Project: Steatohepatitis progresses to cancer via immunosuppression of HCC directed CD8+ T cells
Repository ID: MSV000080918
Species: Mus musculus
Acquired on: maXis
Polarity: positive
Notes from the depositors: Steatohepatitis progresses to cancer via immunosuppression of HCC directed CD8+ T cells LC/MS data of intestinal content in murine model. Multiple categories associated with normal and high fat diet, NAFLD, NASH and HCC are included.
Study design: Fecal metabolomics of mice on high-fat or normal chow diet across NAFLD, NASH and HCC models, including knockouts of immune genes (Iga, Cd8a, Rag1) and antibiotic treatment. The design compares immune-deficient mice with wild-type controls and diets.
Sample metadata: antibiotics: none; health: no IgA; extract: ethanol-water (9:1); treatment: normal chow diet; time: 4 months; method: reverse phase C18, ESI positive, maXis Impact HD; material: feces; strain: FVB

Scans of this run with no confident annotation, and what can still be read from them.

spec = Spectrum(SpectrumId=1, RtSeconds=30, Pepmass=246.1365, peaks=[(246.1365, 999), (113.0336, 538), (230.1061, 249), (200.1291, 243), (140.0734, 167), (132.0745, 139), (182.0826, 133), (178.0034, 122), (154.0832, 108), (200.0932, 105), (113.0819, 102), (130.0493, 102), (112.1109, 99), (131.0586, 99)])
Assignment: Small ions: 113.0819 C4H9N4+. No confident formula. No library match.

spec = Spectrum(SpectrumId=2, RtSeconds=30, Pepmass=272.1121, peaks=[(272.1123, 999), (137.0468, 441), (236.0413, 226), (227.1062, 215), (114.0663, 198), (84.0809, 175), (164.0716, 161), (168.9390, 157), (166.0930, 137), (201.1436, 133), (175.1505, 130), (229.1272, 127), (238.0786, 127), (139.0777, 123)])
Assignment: Small ions: 114.0663 C4H8N3O+, 84.0809 C5H10N+. No confident formula. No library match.

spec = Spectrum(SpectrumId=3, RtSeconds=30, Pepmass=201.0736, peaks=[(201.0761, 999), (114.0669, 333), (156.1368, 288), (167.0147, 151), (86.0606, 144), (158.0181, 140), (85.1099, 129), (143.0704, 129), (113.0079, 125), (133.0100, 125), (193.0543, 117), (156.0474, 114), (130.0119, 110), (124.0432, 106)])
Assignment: Precursor loses C5H8 to 133.0100. No confident formula. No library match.

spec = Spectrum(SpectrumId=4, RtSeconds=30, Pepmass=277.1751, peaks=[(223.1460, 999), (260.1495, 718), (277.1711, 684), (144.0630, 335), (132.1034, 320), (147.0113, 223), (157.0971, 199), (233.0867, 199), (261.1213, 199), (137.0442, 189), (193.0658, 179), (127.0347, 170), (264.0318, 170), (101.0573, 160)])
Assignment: Precursor loses NH3 to 260.1495. Small ions: 157.0971 C7H13N2O2+. No confident formula. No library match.

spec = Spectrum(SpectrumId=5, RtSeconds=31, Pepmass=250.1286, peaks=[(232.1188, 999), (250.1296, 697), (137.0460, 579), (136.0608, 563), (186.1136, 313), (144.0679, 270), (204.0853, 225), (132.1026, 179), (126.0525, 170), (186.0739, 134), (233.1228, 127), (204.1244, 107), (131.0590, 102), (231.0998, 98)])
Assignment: Ion formula probably C10H20NO6+. This scan alone may not settle the call.

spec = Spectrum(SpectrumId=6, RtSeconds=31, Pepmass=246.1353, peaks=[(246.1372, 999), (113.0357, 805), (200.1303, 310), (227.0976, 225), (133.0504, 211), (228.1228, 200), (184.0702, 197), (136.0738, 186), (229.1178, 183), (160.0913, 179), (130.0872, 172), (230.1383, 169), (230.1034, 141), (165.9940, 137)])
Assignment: Precursor loses CH2O2 to 200.1303. No confident formula. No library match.

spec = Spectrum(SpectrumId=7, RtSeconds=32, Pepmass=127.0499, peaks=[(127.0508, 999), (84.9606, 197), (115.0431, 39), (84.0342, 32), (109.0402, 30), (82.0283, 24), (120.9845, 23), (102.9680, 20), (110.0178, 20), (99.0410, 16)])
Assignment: Ion formula C5H7N2O2+; adduct and structure open. This scan alone may not settle the call.

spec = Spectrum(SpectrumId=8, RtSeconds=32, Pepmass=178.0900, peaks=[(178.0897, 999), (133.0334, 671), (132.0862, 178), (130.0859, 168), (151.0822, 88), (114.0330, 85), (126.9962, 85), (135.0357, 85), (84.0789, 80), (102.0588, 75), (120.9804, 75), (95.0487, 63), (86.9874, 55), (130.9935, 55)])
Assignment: Ion formula C7H16NO2S+; adduct and structure open. This scan alone may not settle the call.

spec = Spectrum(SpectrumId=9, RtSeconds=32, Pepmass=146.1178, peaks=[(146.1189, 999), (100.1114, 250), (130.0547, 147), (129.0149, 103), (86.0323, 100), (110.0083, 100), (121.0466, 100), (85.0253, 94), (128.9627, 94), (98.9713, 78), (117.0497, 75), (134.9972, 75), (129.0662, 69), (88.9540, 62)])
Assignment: Ion formula probably C7H16NO2+.

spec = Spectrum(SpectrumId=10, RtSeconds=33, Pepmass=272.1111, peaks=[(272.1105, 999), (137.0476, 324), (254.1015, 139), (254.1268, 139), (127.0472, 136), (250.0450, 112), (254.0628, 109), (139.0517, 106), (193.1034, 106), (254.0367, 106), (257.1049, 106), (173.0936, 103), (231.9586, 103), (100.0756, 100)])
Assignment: Ion formula probably C10H19NNaO6+. Another ion of the same compound would help confirm this.

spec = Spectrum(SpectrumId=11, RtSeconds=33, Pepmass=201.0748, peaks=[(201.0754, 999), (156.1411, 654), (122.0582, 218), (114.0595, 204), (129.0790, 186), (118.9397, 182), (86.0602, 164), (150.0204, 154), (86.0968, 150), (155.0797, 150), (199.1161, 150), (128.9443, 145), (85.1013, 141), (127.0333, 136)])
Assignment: No confident formula. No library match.

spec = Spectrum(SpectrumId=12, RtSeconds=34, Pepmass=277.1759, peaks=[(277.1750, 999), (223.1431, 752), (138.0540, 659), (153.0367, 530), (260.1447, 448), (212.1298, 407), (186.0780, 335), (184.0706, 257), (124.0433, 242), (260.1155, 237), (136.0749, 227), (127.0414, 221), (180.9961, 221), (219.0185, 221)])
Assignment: Precursor loses 3 H2O to 223.1431. No confident formula. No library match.

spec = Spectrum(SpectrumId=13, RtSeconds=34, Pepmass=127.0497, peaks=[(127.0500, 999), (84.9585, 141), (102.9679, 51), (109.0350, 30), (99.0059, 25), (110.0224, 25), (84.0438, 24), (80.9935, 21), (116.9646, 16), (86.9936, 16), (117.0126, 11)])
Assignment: Ion formula probably C5H7N2O2+. This scan alone may not settle the call.

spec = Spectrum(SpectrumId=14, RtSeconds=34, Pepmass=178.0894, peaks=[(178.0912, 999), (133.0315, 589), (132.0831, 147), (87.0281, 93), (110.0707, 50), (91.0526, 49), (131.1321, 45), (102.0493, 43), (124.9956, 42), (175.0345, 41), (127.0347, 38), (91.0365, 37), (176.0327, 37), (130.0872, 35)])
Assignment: Precursor loses C2H7N to 133.0315, CH2O2 to 132.0831. No confident formula. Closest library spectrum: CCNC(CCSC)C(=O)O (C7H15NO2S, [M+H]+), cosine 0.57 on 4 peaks; too weak to name it.

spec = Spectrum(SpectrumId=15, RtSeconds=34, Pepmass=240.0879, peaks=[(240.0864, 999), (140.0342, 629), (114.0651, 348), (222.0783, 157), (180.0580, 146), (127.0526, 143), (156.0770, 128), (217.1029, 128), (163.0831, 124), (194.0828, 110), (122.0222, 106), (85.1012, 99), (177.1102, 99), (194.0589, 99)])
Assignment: Precursor loses H2O to 222.0783, CH2O2 to 194.0828. Small ions: 140.0342 C6H6NO3+, 85.1012 C6H13+. No confident formula. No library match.
